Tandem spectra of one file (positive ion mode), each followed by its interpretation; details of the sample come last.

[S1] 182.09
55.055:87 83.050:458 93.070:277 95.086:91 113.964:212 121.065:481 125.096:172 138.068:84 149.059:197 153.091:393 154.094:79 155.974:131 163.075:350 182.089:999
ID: Small ions: 83.050 C5H7O+. No confident formula. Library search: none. Observed at 3.4 min.

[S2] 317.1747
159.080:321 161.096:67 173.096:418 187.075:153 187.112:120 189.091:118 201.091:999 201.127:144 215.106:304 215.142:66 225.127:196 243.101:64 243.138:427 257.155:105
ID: Small ions: 161.096 C11H13O+. No confident formula. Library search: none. Observed at 3.5 min.

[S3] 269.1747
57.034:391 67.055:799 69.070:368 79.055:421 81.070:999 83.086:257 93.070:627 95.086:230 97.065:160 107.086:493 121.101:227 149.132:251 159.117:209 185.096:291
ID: Small ions: 107.086 C8H11+, 93.070 C7H9+, 83.086 C6H11+, 81.070 C6H9+, 79.055 C6H7+, 69.070 C5H9+, 67.055 C5H7+, 57.034 C3H5O+. No confident formula. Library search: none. Observed at 3.4 min.

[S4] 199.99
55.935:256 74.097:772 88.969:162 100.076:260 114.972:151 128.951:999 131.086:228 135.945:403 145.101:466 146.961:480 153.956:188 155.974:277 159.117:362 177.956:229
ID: Probably not a sample metabolite as such: iron adduct ion, FeC4H13O3Cl+. Observed at 3.4 min.

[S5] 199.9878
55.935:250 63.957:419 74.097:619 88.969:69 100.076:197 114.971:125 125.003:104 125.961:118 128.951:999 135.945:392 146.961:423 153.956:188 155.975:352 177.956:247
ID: Probably not a sample metabolite as such: iron adduct ion, FeC5H8N2O3+. Observed at 3.5 min.

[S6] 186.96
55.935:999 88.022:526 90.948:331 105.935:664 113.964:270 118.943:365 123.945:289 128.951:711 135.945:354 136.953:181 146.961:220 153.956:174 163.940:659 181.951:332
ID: Likely inorganic or metal-containing ion. Observed at 3.4 min.

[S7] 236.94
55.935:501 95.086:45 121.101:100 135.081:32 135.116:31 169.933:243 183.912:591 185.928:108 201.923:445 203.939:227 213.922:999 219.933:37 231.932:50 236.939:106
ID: Likely inorganic or metal-containing ion. Observed at 3.4 min.

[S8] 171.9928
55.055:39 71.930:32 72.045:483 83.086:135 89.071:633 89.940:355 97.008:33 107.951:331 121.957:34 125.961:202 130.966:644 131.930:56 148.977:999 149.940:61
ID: Likely inorganic or metal-containing ion. Observed at 3.5 min.

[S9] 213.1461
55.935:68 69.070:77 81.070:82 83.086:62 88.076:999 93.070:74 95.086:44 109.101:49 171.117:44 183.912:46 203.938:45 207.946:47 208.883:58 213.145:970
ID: No confident formula. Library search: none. Observed at 3.4 min.

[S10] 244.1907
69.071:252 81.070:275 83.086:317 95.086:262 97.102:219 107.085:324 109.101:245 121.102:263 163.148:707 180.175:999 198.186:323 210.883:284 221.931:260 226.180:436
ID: Small ions: 109.101 C8H13+, 97.102 C7H13+, 95.086 C7H11+, 83.086 C6H11+, 81.070 C6H9+. No confident formula. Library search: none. Observed at 3.4 min.

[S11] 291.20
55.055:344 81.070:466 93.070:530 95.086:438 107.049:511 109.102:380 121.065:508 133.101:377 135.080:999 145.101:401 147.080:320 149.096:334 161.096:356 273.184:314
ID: Small ions: 81.070 C6H9+, 55.055 C4H7+. No confident formula. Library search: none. Observed at 3.4 min.

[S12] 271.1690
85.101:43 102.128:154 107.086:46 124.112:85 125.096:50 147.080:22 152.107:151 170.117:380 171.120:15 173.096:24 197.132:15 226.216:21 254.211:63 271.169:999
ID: Small ions: 125.096 C8H13O+, 124.112 C8H14N+, 107.086 C8H11+, 102.128 C6H16N+, 85.101 C6H13+. No confident formula. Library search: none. Observed at 3.5 min.

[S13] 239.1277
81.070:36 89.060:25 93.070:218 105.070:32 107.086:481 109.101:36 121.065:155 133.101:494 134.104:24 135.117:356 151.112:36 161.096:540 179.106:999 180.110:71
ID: Small ions: 161.096 C11H13O+, 121.065 C8H9O+, 107.086 C8H11+, 93.070 C7H9+. No confident formula. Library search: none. Observed at 3.4 min.

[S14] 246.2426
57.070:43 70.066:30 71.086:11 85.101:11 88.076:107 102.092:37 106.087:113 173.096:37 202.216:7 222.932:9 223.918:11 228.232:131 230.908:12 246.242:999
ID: Small ions: 106.087 C4H12NO2+, 102.092 C5H12NO+, 88.076 C4H10NO+, 85.101 C6H13+, 71.086 C5H11+. No confident formula. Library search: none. Observed at 3.5 min.

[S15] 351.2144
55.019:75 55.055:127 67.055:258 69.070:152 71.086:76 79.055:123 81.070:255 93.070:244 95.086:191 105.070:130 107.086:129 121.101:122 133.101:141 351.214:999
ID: Small ions: 107.086 C8H11+, 105.070 C8H9+, 95.086 C7H11+, 93.070 C7H9+, 81.070 C6H9+, 79.055 C6H7+, 71.086 C5H11+, 67.055 C5H7+. No confident formula. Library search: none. Observed at 3.4 min.

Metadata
Organism or sample type: Euphorbiaceae
MS platform: Q-Exactive Plus
Preparation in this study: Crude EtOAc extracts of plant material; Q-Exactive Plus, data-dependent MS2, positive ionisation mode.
Method: Q-Exactive Plus, ddMS2, positive mode
Setting: New Caledonia
Extract: ethyl acetate
Material: plant crude extract
Title: New Caledonian Euphorbiaceae part1
